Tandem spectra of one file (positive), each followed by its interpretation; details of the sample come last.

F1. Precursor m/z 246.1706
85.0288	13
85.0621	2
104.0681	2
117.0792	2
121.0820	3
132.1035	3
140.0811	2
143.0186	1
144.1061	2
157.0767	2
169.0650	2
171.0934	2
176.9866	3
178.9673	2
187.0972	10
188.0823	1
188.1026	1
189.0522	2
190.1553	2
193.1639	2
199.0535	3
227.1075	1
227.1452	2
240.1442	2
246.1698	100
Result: Ion formula C12H24NO4+; adduct and structure open. Retention time: 3.1 min.

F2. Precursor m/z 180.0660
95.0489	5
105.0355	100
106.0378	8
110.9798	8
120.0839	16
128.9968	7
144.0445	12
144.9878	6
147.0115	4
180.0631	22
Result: Ion formula C9H10NO3+; adduct and structure open. This scan alone may not settle the call. Much of the strong signal is not assigned to this ion. Retention time: 3.0 min.

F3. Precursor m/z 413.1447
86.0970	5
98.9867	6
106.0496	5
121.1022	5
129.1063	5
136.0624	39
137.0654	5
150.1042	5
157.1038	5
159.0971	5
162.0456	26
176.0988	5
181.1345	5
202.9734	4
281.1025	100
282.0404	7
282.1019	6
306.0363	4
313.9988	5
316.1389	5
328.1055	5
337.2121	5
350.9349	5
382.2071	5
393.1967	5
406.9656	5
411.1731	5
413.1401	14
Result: Losses from the precursor: C5H8O4 to 281.1025. Low-mass fragments fit 121.1022 C9H13+, 86.0970 C5H12N+. Retention time: 3.3 min.

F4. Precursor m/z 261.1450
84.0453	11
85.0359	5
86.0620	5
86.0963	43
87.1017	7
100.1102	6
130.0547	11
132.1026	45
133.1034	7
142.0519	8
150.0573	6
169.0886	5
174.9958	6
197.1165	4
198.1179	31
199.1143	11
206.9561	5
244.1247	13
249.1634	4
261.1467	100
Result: Ion formula C11H21N2O5+; adduct and structure open. This scan alone may not settle the call. Retention time: 2.8 min.

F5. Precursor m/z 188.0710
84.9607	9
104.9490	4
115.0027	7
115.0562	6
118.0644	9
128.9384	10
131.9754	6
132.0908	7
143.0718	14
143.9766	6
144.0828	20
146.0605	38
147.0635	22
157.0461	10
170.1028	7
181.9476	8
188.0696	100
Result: Losses from the precursor: C2H2O to 146.0605. Retention time: 1.9 min.

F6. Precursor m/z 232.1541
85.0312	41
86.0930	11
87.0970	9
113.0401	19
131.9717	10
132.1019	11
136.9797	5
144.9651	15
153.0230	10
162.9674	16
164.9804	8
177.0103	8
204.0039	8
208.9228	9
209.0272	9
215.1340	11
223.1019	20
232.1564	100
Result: Ion formula C11H22NO4+; adduct and structure open. This scan alone may not settle the call. Much of the strong signal is not assigned to this ion. Retention time: 0.4 min.

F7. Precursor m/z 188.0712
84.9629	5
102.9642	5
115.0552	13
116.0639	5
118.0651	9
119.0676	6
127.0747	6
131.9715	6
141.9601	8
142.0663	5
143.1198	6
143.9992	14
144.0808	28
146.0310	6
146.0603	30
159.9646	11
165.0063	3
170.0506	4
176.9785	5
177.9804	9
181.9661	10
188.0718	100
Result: Ion formula C11H10NO2+; adduct and structure open. Retention time: 2.0 min.

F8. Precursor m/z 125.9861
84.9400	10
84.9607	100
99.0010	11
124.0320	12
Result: Reads as inorganic or metal-containing ion. Confidence 0.65. Retention time: 2.4 min.

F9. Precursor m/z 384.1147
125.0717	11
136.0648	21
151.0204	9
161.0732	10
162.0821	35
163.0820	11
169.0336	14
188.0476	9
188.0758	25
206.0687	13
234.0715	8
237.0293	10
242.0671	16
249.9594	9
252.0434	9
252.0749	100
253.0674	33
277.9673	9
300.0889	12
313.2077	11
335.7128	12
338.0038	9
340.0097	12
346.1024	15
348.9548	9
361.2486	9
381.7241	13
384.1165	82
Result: [M+H]+ of C14H17N5O8; best candidate, uncertain: S-N6-succinyladenosine, O=C(O)CC(Nc1ncnc2c1ncn2C1OC(CO)C(O)C1O)C(=O)O. Confidence 0.67. Retention time: 2.7 min.
Peaks: 384.1165 precursor | 253.0674 C7H13N2O8+ | 252.0749 C11H12N2O5+• | 206.0687 C8H8N5O2+ | 125.0717 C6H9N2O+
Possible structures for C14H17N5O8 [M+H]+ (probability): S-N6-succinyladenosine, O=C(O)CC(Nc1ncnc2c1ncn2C1OC(CO)C(O)C1O)C(=O)O 0.67 | Nc1nc2c(c(=O)[nH]1)n(CC=CC(=O)O)c(=O)n2C1OC(CO)C(O)C1O 0.03 | none of these 0.30

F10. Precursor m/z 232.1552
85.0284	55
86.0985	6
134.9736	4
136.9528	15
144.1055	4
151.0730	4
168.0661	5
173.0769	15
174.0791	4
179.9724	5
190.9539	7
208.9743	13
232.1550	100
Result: Ion formula C11H22NO4+; adduct and structure open. This scan alone may not settle the call. Retention time: 2.0 min.

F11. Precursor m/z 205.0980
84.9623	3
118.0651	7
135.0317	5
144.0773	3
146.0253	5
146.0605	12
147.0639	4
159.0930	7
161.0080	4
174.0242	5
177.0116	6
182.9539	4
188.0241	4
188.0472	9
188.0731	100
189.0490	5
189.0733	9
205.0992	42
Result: Ion formula C11H13N2O2+; adduct and structure open. This scan alone may not settle the call. Retention time: 1.9 min.

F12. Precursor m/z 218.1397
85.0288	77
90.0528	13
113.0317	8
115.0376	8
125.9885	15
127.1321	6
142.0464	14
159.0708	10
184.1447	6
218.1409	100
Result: Tentative composition C10H20NO4+. Confidence 0.62. Retention time: 0.6 min.
Peaks: 218.1409 precursor | 85.0288 C4H5O2+

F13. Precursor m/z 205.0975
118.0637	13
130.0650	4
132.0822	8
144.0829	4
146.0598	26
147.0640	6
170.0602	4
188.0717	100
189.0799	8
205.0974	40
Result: Likely Tryptophan, NC(Cc1c[nH]c2ccccc12)C(=O)O (C11H12N2O2, [M+H]+). Class: Indoles and derivatives. This scan alone may not settle the call. Confidence 0.77. Retention time: 2.2 min.
Peaks: 205.0974 precursor | 188.0717 C11H10NO2+ (NH3 lost) | 170.0602 C11H8NO+ (H2O + NH3 lost) | 146.0598 C9H8NO+ (C2H5NO lost) | 132.0822 C9H10N+ (C2H3NO2 lost) | 130.0650 C9H8N+ indolylmethyl (quinolinium)
Possible structures for C11H12N2O2 [M+H]+ (probability): Tryptophan, NC(Cc1c[nH]c2ccccc12)C(=O)O 0.77 | none of these 0.23

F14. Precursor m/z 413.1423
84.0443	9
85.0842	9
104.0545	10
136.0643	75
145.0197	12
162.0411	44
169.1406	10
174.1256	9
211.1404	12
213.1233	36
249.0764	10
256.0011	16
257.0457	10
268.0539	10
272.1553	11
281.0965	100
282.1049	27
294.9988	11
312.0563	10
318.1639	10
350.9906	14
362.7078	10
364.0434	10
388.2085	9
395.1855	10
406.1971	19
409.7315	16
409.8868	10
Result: [M+H]+ of C15H20N6O8; best candidate, uncertain: N6-Threonylcarbamoyladenosine, CC(O)C(NC(=O)Nc1ncnc2c1ncn2C1OC(CO)C(O)C1O)C(=O)O. Class: Purine nucleosides. Confidence 0.53. Retention time: 3.4 min.
Peaks: 282.1049 C7H16N5O7+ | 268.0539 C5H10N5O8+ | 213.1233 C10H17N2O3+ | 136.0643 C7H8N2O+• | 84.0443 C4H6NO+
Possible structures for C15H20N6O8 [M+H]+ (probability): N6-Threonylcarbamoyladenosine, CC(O)C(NC(=O)Nc1ncnc2c1ncn2C1OC(CO)C(O)C1O)C(=O)O 0.53 | CC(O)C(NC(=O)Nc1ncnc2c1ncn2C1(CO)OCC(O)C1O)C(=O)O 0.06 | CC(O)C(NC(=O)Nc1ncnc2c1ncn2C1(O)COC(CO)C1O)C(=O)O 0.06 | CC(O)C(N)C(=O)OC(=O)Nc1ncnc2c1ncn2C1OC(CO)C(O)C1O 0.04 | none of these 0.31

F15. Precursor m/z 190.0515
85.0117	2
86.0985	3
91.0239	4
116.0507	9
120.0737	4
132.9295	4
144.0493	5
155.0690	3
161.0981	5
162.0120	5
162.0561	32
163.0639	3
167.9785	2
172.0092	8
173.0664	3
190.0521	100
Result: Losses from the precursor: CO to 162.0561, C2H2O3 to 116.0507. Low-mass fragments fit 116.0507 C8H6N+. Retention time: 3.1 min.

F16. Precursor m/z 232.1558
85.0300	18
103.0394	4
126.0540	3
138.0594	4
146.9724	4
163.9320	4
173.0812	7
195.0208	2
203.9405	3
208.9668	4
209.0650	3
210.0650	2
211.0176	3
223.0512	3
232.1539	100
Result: Ion formula C11H22NO4+; adduct and structure open. This scan alone may not settle the call. Retention time: 2.1 min.

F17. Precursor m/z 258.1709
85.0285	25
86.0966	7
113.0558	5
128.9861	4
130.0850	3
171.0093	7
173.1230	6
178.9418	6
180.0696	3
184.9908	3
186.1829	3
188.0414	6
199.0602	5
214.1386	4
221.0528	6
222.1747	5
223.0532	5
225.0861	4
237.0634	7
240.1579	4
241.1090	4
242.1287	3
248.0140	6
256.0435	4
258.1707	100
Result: Tentative composition C13H24NO4+. Retention time: 3.5 min.

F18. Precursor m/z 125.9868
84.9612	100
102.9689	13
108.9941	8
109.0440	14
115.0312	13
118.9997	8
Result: Reads as calcium adduct ion (CaC3H4NO2+). This scan alone may not settle the call. Confidence 0.86. Retention time: 1.6 min.

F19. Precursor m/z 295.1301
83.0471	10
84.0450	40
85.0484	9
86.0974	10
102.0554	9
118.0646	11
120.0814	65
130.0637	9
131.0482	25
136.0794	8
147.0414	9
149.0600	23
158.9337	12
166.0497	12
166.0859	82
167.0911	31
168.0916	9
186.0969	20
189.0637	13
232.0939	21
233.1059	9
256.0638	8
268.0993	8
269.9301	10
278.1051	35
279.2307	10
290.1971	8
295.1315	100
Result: [M+H]+ of C14H18N2O5; best candidate, uncertain: Glutamylphenylalanine, NC(CCC(=O)NC(Cc1ccccc1)C(=O)O)C(=O)O. Class: Carboxylic acids and derivatives. Confidence 0.58. Retention time: 3.1 min.
Peaks: 295.1315 precursor | 233.1059 C13H15NO3+• | 166.0859 C9H12NO2+ | 166.0497 C8H8NO3+ | 149.0600 C9H9O2+ | 147.0414 C4H7N2O4+ | 120.0814 C8H10N+ | 118.0646 C8H8N+ | 102.0554 C4H8NO2+ | 86.0974 C5H12N+ | 84.0450 C4H6NO+
Possible structures for C14H18N2O5 [M+H]+ (probability): Glutamylphenylalanine, NC(CCC(=O)NC(Cc1ccccc1)C(=O)O)C(=O)O 0.58 | 4-amino-4-[(1-carboxy-2-phenylethyl)carbamoyl]butanoic acid, NC(CCC(=O)O)C(=O)NC(Cc1ccccc1)C(=O)O 0.06 | none of these 0.36

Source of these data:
Species: Mus musculus
Acquired on: Bruker impact HD (Q-TOF)
Preparation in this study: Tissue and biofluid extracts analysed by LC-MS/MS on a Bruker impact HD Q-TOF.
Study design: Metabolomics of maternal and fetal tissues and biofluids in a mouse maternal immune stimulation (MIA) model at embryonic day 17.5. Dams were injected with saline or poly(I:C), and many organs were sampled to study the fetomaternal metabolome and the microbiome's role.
Material: placenta
Treatment: saline (vehicle control)
Time: embryonic day 17.5
Title: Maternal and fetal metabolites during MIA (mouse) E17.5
